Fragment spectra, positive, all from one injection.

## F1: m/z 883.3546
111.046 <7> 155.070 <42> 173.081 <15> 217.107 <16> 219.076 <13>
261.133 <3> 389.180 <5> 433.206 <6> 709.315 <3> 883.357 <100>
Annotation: Low-mass fragments fit 111.046 C6H7O2+. No confident formula. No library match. RT = 5.1 min

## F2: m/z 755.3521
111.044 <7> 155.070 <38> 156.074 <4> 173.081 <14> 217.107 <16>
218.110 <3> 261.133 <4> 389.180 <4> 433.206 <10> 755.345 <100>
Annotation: No confident formula. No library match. RT = 5.3 min

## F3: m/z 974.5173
83.050 <6> [C5H7O+] 89.060 <16> [C4H9O2+] 111.044 <18> [C6H7O2+] 133.086 <7> 137.060 <7> [C8H9O2+]
155.070 <100> 156.073 <9> 173.081 <35> [C8H13O4+] 217.107 <25> [C10H17O5+] 261.133 <10> [C12H21O6+]
Annotation: Tentative composition C44H80NO22+. (p = 0.85). RT = 5.0 min

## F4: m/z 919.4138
155.070 <1> 469.215 <1> 473.198 <1> 543.251 <1> 615.264 <1>
689.311 <1> [C25H53O21+] 759.354 <1> 919.413 <100> [C41H68NaO21+ (precursor)]
Annotation: Ion C41H68NaO21+, likely [M+Na]+ of C41H68O21; structure open. This ion alone may not settle the call. (p = 0.84). RT = 5.2 min

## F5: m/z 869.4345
83.050 <7> [C5H7O+] 89.060 <13> [C4H9O2+] 111.044 <18> [C6H7O2+] 155.070 <100> 156.073 <9>
173.081 <35> [C8H13O4+] 217.107 <28> [C10H17O5+] 261.133 <9> [C12H21O6+] 389.180 <6> [C18H29O9+] 433.206 <7> [C20H33O10+]
Annotation: Tentative composition C40H69O20+. This ion alone may not settle the call. (p = 0.74). RT = 5.0 min

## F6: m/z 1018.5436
83.050 <6> [C5H7O+] 89.060 <18> [C4H9O2+] 111.044 <18> [C6H7O2+] 133.086 <9> 137.060 <8> [C8H9O2+]
155.070 <100> 156.073 <8> 173.081 <36> [C8H13O4+] 217.107 <26> [C10H17O5+] 261.133 <11> [C12H21O6+]
Annotation: Tentative composition C46H84NO23+. (p = 0.58). RT = 5.0 min

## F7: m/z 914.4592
111.044 <26> [C6H7O2+] 143.070 <10> [C7H11O3+] 155.070 <100> 161.081 <10> [C7H13O4+] 173.081 <21> [C8H13O4+]
187.096 <35> [C9H15O4+] 217.107 <31> [C10H17O5+] 403.196 <10> [C19H31O9+] 433.206 <23> [C20H33O10+] 649.306 <10> [C30H49O15+]
Annotation: Ion C41H72NO21+, likely [M+NH4]+ of C41H68O21; structure open. (p = 0.90). RT = 5.2 min

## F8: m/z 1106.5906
89.060 <23> [C4H9O2+] 111.044 <16> [C6H7O2+] 133.086 <11> 137.060 <9> [C8H9O2+] 155.070 <100>
156.073 <8> 173.081 <37> [C8H13O4+] 199.096 <7> [C10H15O4+] 217.107 <27> [C10H17O5+] 261.133 <12> [C12H21O6+]
Annotation: Ion C50H92NO25+, likely [M+NH4]+ of C50H88O25; structure open. (p = 0.77). RT = 5.0 min

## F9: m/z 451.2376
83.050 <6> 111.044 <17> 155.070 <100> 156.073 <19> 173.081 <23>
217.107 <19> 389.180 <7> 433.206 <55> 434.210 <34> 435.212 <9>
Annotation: Ion C20H36NO10+, likely [M+NH4]+ of C20H32O10; structure open. Class: Carboxylic acids and derivatives. The selected precursor is its M+1 isotope peak. (p = 0.90). RT = 5.2 min

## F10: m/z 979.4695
111.046 <2> [C6H7O2+] 149.073 <1> 155.070 <5> 156.076 <1> 173.081 <2> [C8H13O4+]
193.100 <2> 217.111 <3> 219.080 <2> 259.112 <2> 979.471 <100> [C44H76NaO22+ (precursor)]
Annotation: Tentative composition C44H76NaO22+. This ion alone may not settle the call. (p = 0.83). RT = 5.0 min

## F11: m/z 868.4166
83.050 <9> [C5H7O+] 111.044 <38> [C6H7O2+] 129.055 <16> [C6H9O3+] 155.070 <100> 173.081 <49> [C8H13O4+]
185.081 <19> [C9H13O4+] 217.107 <36> [C10H17O5+] 229.107 <9> [C11H17O5+] 401.180 <28> [C19H29O9+] 433.206 <16> [C20H33O10+]
Annotation: Tentative composition C39H66NO20+. (p = 0.85). RT = 5.1 min

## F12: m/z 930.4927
89.060 <14> [C4H9O2+] 111.044 <18> [C6H7O2+] 133.086 <6> 137.060 <7> [C8H9O2+] 155.070 <100>
156.073 <9> 173.081 <37> [C8H13O4+] 217.107 <27> [C10H17O5+] 261.133 <9> [C12H21O6+] 433.206 <6> [C20H33O10+]
Annotation: Tentative composition C42H76NO21+. (p = 0.58). RT = 5.0 min

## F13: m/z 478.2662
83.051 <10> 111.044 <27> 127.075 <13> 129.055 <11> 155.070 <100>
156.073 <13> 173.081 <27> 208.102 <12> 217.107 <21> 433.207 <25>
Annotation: Neutral losses: C2H7N to 433.207. Low-mass fragments fit 83.051 C5H7O+. No confident formula. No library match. RT = 5.3 min

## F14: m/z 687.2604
89.060 <3> [C4H9O2+] 103.076 <4> [C5H11O2+] 111.045 <5> [C6H7O2+] 149.073 <2> [C8H14K+] 155.070 <18>
173.083 <8> 187.097 <4> [C9H15O4+] 217.107 <6> [C10H17O5+] 219.080 <3> 687.261 <100> [C30H48KO15+ (precursor)]
Annotation: Ion C30H48KO15+, likely [M+K]+ of C30H48O15; structure open. Class: Carboxylic acids and derivatives. This ion alone may not settle the call. (p = 0.83). RT = 5.2 min

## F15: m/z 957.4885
83.050 <7> [C5H7O+] 89.060 <17> [C4H9O2+] 111.044 <17> [C6H7O2+] 133.086 <7> 137.060 <6> [C8H9O2+]
155.070 <100> 156.073 <8> 173.081 <33> [C8H13O4+] 217.107 <26> [C10H17O5+] 261.133 <10> [C12H21O6+]
Annotation: Tentative composition C44H77O22+. This ion alone may not settle the call. (p = 0.76). RT = 5.0 min

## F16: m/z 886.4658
83.050 <7> [C5H7O+] 89.060 <13> [C4H9O2+] 111.044 <18> [C6H7O2+] 155.070 <100> 156.073 <9>
173.081 <37> [C8H13O4+] 217.107 <29> [C10H17O5+] 261.133 <10> [C12H21O6+] 389.180 <7> [C18H29O9+] 433.207 <7> [C20H33O10+]
Annotation: Tentative composition C40H72NO20+. (p = 0.84). RT = 5.0 min

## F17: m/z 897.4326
83.050 <8> [C5H7O+] 111.044 <24> [C6H7O2+] 129.055 <9> [C6H9O3+] 155.070 <100> 156.073 <9>
161.081 <8> [C7H13O4+] 173.081 <20> [C8H13O4+] 187.096 <31> [C9H15O4+] 217.107 <26> [C10H17O5+] 433.206 <16> [C20H33O10+]
Annotation: Tentative composition C41H69O21+. This ion alone may not settle the call. (p = 0.86). RT = 5.2 min

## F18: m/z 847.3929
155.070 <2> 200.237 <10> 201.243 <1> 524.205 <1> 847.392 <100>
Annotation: Tentative composition C40H63O19+. This ion alone may not settle the call. RT = 5.0 min

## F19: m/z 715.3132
89.061 <3> [C4H9O2+] 103.077 <1> [C5H11O2+] 111.044 <3> [C6H7O2+] 155.070 <12> 156.076 <2>
173.081 <5> [C8H13O4+] 217.107 <5> 219.076 <3> 220.080 <2> 715.314 <100> [C32H52NaO16+ (precursor)]
Annotation: Ion C32H52NaO16+, likely [M+Na]+ of C32H52O16; structure open. Class: Carboxylic acids and derivatives. This ion alone may not settle the call. (p = 0.88). RT = 5.1 min

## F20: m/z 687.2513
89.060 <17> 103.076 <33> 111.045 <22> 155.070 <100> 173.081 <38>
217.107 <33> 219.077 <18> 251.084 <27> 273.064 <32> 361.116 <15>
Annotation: Low-mass fragments fit 89.060 C4H9O2+. Possible markers: 89.060 (polyethylene glycol unit). No confident formula. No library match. RT = 5.1 min

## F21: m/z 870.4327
111.044 <23> [C6H7O2+] 155.070 <100> 156.074 <9> 173.081 <26> [C8H13O4+] 187.096 <48> [C9H15O4+]
217.107 <32> [C10H17O5+] 261.133 <10> [C12H21O6+] 389.180 <12> [C18H29O9+] 403.196 <12> [C19H31O9+] 433.207 <16> [C20H33O10+]
Annotation: Ion C39H68NO20+, likely [M+NH4]+ of C39H64O20; structure open. (p = 0.77). RT = 5.3 min.
Chance of each structure for C39H64O20 [M+NH4]+: 0.13 COC(=O)CCCCC(=O)OCCOCCOC(=O)CCCCC(=O)OCCOCCOC(=O)CCCCC(=O)OCCOCCOC(=O)CCCCC(=O)OCCO (in silico); 0.87 something else

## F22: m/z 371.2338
123.081 <100> [C8H11O+] 124.084 <13> 155.072 <12> 175.087 <20> [C10H11N2O+] 191.143 <15> [C13H19O+]
192.077 <29> 193.100 <65> [C15H13+] 315.171 <53> [C18H23N2O3+] 316.174 <13> 371.232 <27> [C22H31N2O3+ (precursor)]
Annotation: Ion C22H31N2O3+, likely [M+H]+ of C22H30N2O3; structure open. This scan alone may not settle the call. (p = 0.75). RT = 5.2 min

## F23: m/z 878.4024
111.044 <25> [C6H7O2+] 149.071 <38> [C8H9N2O+] 155.070 <100> 173.081 <34> [C8H13O4+] 193.097 <29> [C10H13N2O2+]
217.107 <44> 219.076 <44> [C11H11N2O3+] 259.107 <44> [C14H15N2O3+] 365.170 <31> 433.206 <21>
Annotation: Tentative composition C41H60N5O16+. (p = 0.58). RT = 5.2 min

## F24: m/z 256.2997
144.175 <13> [C9H22N+] 145.178 <1> 256.300 <100> [C17H38N+ (precursor)]
Annotation: Composition C17H38N+; not identified further. Class: Organonitrogen compounds. (p = 1.00). RT = 5.1 min

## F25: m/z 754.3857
111.044 <15> [C6H7O2+] 155.070 <100> 156.074 <8> 173.081 <28> [C8H13O4+] 217.107 <30> [C10H17O5+]
261.133 <10> [C12H21O6+] 433.207 <11> [C20H33O10+] 649.306 <7> [C30H49O15+] 693.332 <12> [C32H53O16+] 694.335 <6>
Annotation: Ion C34H60NO17+, likely [M+NH4]+ of C34H56O17; structure open. (p = 0.85). RT = 5.2 min

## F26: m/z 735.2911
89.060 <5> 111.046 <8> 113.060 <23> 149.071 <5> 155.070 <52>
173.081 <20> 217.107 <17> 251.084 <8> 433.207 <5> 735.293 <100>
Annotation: Low-mass fragments fit 111.046 C6H7O2+, 89.060 C4H9O2+. No confident formula. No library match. RT = 5.1 min

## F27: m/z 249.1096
79.056 <3> [C6H7+] 81.070 <10> [C6H9+] 111.044 <5> [C6H7O2+] 115.077 <3> [C6H11O2+] 129.056 <3> [C6H9O3+]
155.072 <4> 175.050 <5> 193.064 <7> 207.116 <2> 249.109 <100> [C12H18NaO4+ (precursor)]
Annotation: Ion C12H18NaO4+, likely [M+Na]+ of C12H18O4; structure open. (p = 0.89). RT = 5.3 min

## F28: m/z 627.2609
89.060 <2> [C4H9O2+] 103.076 <2> [C5H11O2+] 111.044 <4> [C6H7O2+] 149.071 <3> 155.070 <12>
173.081 <5> [C8H13O4+] 208.102 <2> 217.107 <4> 219.080 <2> 627.261 <100> [C28H44NaO14+ (precursor)]
Annotation: Tentative composition C28H44NaO14+. This ion alone may not settle the call. (p = 0.73). RT = 5.3 min

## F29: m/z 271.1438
95.086 <3> 102.128 <2> 123.081 <100> [C8H11O+] 124.084 <9> 149.071 <27> [C8H9N2O+]
150.074 <3> 158.190 <5> 186.221 <8> 187.225 <2> 271.143 <3> [C16H19N2O2+ (precursor)]
Annotation: Ion C16H19N2O2+, likely [M+H]+ of C16H18N2O2; structure open. (p = 0.80). RT = 5.3 min

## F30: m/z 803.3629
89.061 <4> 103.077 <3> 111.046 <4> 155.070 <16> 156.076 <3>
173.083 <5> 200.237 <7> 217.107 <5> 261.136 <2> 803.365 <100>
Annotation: Low-mass fragments fit 111.046 C6H7O2+, 103.077 C5H11O2+, 89.061 C4H9O2+. Possible markers: 89.061 (polyethylene glycol unit). No confident formula. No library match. RT = 5.2 min

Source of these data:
Species: Homo sapiens
Instrument: Q Exactive
Preparation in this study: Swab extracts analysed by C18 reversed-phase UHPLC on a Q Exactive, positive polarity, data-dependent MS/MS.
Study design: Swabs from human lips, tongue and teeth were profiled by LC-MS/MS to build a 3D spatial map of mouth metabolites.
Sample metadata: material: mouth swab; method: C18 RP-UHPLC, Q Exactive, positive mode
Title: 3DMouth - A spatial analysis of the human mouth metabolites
